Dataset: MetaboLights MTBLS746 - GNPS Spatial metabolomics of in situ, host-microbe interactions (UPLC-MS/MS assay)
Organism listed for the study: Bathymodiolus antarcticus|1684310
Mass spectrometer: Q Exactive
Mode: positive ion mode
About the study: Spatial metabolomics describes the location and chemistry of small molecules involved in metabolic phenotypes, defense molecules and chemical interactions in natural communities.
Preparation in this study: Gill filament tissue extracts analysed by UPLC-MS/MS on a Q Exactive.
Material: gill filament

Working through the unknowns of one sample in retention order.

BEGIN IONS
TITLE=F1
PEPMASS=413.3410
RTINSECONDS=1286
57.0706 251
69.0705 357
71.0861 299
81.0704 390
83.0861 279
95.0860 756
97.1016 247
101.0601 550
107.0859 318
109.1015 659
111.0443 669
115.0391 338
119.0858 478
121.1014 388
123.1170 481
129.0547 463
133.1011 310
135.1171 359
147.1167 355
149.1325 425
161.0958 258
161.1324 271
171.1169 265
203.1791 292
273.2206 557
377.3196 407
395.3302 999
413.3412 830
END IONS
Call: C28H45O2+; most likely C28H44O2 as [M+H]+. No structure assigned. Estimated probability 0.81.
Assigned peaks: 413.3412: C28H45O2+ (precursor); 203.1791: C15H23+; 171.1169: C13H15+; 161.1324: C12H17+; 161.0958: C11H13O+; 149.1325: C11H17+; 147.1167: C11H15+; 135.1171: C10H15+; 133.1011: C10H13+; 123.1170: C9H15+; 119.0858: C9H11+; 111.0443: C6H7O2+; 109.1015: C8H13+; 107.0859: C8H11+; 101.0601: C5H9O2+; 97.1016: C7H13+; 95.0860: C7H11+; 83.0861: C6H11+; 81.0704: C6H9+; 71.0861: C5H11+; 69.0705: C5H9+; 57.0706: C4H9+

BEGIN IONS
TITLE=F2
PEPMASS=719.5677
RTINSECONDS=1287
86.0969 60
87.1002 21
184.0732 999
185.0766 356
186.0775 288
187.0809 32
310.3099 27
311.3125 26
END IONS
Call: C39H80N2O7P+; most likely C39H79N2O7P as [M+H]+. No structure assigned. Estimated probability 0.88.
Assigned peaks: 184.0732: C5H15NO4P+; 86.0969: C5H12N+

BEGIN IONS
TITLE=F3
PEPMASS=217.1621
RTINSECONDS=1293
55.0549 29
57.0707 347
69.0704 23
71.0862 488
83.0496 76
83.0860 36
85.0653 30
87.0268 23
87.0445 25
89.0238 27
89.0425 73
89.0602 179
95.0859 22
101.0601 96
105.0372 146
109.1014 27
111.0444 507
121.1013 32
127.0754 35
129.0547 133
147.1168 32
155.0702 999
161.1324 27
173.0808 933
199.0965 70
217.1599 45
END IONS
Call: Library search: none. No confident formula. Small ions: 71.0862 C5H11+.

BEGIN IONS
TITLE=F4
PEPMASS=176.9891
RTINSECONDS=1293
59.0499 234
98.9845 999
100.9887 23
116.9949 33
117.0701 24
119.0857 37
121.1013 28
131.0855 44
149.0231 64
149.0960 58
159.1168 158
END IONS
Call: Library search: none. No confident formula.

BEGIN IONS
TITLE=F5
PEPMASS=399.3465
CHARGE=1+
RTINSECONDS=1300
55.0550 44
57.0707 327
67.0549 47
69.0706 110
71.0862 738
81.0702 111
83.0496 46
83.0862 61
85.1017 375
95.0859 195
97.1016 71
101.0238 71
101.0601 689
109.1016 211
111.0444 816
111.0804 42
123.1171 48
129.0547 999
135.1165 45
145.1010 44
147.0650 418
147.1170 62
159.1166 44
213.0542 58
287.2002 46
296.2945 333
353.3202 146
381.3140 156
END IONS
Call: C24H47O4+; most likely C24H46O4 as [M+H]+. No structure assigned. Estimated probability 0.96.
Chance of each structure for C24H46O4 [M+H]+: bis(7-methyloctyl) hexanedioate, CC(C)CCCCCCOC(=O)CCCCC(=O)OCCCCCCC(C)C (16%); dinonyl hexanedioate, CCCCCCCCCOC(=O)CCCCC(=O)OCCCCCCCCC (3%); none of these (81%)
Assigned peaks: 159.1166: C12H15+; 147.1170: C11H15+; 147.0650: C6H11O4+; 145.1010: C11H13+; 135.1165: C10H15+; 129.0547: C6H9O3+; 123.1171: C9H15+; 111.0804: C7H11O+; 111.0444: C6H7O2+; 109.1016: C8H13+; 101.0601: C5H9O2+; 101.0238: C4H5O3+; 97.1016: C7H13+; 95.0859: C7H11+; 85.1017: C6H13+; 83.0862: C6H11+; 83.0496: C5H7O+; 81.0702: C6H9+; 71.0862: C5H11+; 69.0706: C5H9+; 67.0549: C5H7+; 57.0707: C4H9+; 55.0550: C4H7+

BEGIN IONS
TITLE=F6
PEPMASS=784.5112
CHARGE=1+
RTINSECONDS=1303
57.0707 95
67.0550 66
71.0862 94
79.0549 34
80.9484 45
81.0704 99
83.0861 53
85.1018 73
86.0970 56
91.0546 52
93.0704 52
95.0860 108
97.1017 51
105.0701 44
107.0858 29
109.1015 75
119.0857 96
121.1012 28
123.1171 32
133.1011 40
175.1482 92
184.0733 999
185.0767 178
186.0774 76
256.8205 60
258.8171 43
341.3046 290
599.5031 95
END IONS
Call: C42H75NO10P+; most likely C42H74NO10P as [M+H]+. No structure assigned. Class: Glycerophospholipids. Estimated probability 0.98.
Assigned peaks: 599.5031: C39H67O4+; 184.0733: C5H15NO4P+; 175.1482: C13H19+; 119.0857: C9H11+; 109.1015: C8H13+; 105.0701: C8H9+; 97.1017: C7H13+; 95.0860: C7H11+; 93.0704: C7H9+; 91.0546: C7H7+; 86.0970: C5H12N+; 85.1018: C6H13+; 83.0861: C6H11+; 81.0704: C6H9+; 71.0862: C5H11+; 67.0550: C5H7+; 57.0707: C4H9+

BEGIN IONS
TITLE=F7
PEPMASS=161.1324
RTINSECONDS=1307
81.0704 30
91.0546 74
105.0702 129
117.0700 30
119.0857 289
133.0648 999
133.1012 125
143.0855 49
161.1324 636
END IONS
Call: Composition C12H17+; not identified further.

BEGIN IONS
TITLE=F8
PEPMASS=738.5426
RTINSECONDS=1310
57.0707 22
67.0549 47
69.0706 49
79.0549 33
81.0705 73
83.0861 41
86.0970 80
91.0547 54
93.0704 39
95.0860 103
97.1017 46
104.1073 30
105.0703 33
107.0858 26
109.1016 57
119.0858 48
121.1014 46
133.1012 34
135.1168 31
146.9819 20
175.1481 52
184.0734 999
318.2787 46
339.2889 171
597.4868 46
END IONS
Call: Probably PC O-34:5, C42H76NO7P, as [M+H]+. Estimated probability 0.74.
Assigned peaks: 597.4868: C32H70O7P+; 184.0734: C5H15NO4P+; 175.1481: C13H19+; 119.0858: C9H11+; 109.1016: C8H13+; 97.1017: C7H13+; 95.0860: C7H11+; 91.0547: C7H7+; 86.0970: C5H12N+; 83.0861: C6H11+; 81.0705: C6H9+; 69.0706: C5H9+; 67.0549: C5H7+

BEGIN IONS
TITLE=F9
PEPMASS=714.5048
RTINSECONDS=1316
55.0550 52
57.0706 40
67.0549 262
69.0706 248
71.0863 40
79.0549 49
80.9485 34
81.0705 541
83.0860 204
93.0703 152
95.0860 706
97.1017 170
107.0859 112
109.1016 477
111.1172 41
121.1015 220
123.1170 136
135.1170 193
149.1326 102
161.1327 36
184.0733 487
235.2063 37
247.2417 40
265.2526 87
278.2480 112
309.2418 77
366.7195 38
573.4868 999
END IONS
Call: Composition C39H73NO8P+; not identified further. Class: Glycerophospholipids. Estimated probability 1.00.
Assigned peaks: 278.2480: C18H32NO+; 265.2526: C18H33O+; 247.2417: C18H31+; 184.0733: C5H15NO4P+; 149.1326: C11H17+; 135.1170: C10H15+; 123.1170: C9H15+; 111.1172: C8H15+; 109.1016: C8H13+; 107.0859: C8H11+; 97.1017: C7H13+; 95.0860: C7H11+; 93.0703: C7H9+; 83.0860: C6H11+; 81.0705: C6H9+; 79.0549: C6H7+; 71.0863: C5H11+; 69.0706: C5H9+; 67.0549: C5H7+; 57.0706: C4H9+; 55.0550: C4H7+

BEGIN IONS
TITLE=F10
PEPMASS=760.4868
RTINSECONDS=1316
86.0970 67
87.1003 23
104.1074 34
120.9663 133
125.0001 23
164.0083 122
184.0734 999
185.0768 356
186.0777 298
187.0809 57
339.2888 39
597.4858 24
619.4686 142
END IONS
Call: Best ion formula, uncertain: C41H72NNaO8P+. Class: Glycerophospholipids. Estimated probability 0.87.
Assigned peaks: 164.0083: C2H8NNaO4P+; 86.0970: C5H12N+

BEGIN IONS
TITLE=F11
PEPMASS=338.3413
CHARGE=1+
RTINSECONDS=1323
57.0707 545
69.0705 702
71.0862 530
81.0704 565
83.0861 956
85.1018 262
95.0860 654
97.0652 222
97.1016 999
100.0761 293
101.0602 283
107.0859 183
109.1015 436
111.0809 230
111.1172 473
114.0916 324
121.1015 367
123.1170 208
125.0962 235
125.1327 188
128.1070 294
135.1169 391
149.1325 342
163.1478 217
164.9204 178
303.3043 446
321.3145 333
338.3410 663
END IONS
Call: C22H44NO+; most likely C22H43NO as [M+H]+. No structure assigned. Class: Fatty Acyls. Estimated probability 0.95.
Assigned peaks: 338.3410: C22H44NO+ (precursor); 163.1478: C12H19+; 149.1325: C11H17+; 135.1169: C10H15+; 128.1070: C7H14NO+; 125.1327: C9H17+; 125.0962: C8H13O+; 123.1170: C9H15+; 114.0916: C6H12NO+; 111.1172: C8H15+; 111.0809: C7H11O+; 109.1015: C8H13+; 107.0859: C8H11+; 100.0761: C5H10NO+; 97.1016: C7H13+; 97.0652: C6H9O+; 95.0860: C7H11+; 85.1018: C6H13+; 83.0861: C6H11+; 81.0704: C6H9+; 71.0862: C5H11+; 69.0705: C5H9+; 57.0707: C4H9+

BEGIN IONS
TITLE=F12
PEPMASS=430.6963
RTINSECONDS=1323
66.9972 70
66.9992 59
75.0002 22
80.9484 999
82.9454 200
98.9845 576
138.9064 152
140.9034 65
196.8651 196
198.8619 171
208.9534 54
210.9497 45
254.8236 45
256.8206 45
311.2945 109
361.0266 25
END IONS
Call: Likely inorganic or metal-containing ion. Estimated probability 0.80.

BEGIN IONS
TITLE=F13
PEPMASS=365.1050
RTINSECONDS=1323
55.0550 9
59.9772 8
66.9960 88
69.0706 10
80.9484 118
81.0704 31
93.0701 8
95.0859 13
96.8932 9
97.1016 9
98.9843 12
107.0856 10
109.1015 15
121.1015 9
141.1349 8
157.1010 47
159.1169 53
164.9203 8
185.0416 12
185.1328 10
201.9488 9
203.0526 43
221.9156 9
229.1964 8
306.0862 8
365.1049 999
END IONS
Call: Best ion formula, uncertain: C12H22NaO11+. Estimated probability 0.66.
Assigned peaks: 365.1049: C12H22NaO11+ (precursor); 203.0526: C6H12NaO6+; 185.0416: C6H10NaO5+; 109.1015: C8H13+; 107.0856: C8H11+; 97.1016: C7H13+; 95.0859: C7H11+; 93.0701: C7H9+; 81.0704: C6H9+; 69.0706: C5H9+; 55.0550: C4H7+

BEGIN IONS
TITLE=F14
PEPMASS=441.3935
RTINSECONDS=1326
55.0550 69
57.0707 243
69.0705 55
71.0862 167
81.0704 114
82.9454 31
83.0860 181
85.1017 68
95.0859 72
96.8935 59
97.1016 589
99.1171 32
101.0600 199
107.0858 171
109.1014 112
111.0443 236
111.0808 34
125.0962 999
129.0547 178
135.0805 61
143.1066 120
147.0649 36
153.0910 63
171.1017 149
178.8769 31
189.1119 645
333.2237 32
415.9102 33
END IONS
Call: C27H53O4+; most likely C27H52O4 as [M+H]+. No structure assigned. Class: Fatty Acyls. Estimated probability 0.98.
Chance of each structure for C27H52O4 [M+H]+: 9-octadecoxy-9-oxononanoic acid, CCCCCCCCCCCCCCCCCCOC(=O)CCCCCCCC(=O)O (18%); dinonyl nonanedioate, CCCCCCCCCOC(=O)CCCCCCCC(=O)OCCCCCCCCC (4%); CC(C)CCCCCCCCCCCCCCCOC(=O)CCCCCCCC(=O)O (in silico) (3%); none of these (75%)
Assigned peaks: 189.1119: C9H17O4+; 171.1017: C9H15O3+; 153.0910: C9H13O2+; 143.1066: C8H15O2+; 135.0805: C9H11O+; 129.0547: C6H9O3+; 125.0962: C8H13O+; 111.0443: C6H7O2+; 109.1014: C8H13+; 107.0858: C8H11+; 101.0600: C5H9O2+; 97.1016: C7H13+; 95.0859: C7H11+; 85.1017: C6H13+; 83.0860: C6H11+; 81.0704: C6H9+; 71.0862: C5H11+; 69.0705: C5H9+; 57.0707: C4H9+; 55.0550: C4H7+

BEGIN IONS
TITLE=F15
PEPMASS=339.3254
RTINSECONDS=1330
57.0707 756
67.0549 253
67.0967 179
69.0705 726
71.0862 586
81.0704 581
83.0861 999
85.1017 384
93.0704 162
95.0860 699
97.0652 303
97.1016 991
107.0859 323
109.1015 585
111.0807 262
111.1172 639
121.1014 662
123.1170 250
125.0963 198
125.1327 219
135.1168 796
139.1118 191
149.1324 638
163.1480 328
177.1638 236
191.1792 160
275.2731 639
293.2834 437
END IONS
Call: [M+H-H2O]+ of C22H44O3; a weak lead is 8-hydroxydocosanoic acid, CCCCCCCCCCCCCCC(O)CCCCCCC(=O)O or something close to it. Class: Fatty Acyls. Estimated probability 0.51.
Assigned peaks: 275.2731: C20H35+ loss of C2H8O2; 177.1638: C13H21+; 163.1480: C12H19+; 149.1324: C11H17+; 139.1118: C9H15O+; 135.1168: C10H15+; 125.1327: C9H17+; 125.0963: C8H13O+; 123.1170: C9H15+; 111.1172: C8H15+; 111.0807: C7H11O+; 109.1015: C8H13+; 107.0859: C8H11+; 97.1016: C7H13+; 97.0652: C6H9O+; 95.0860: C7H11+; 93.0704: C7H9+; 85.1017: C6H13+; 83.0861: C6H11+; 81.0704: C6H9+; 71.0862: C5H11+; 69.0705: C5H9+; 67.0549: C5H7+; 57.0707: C4H9+
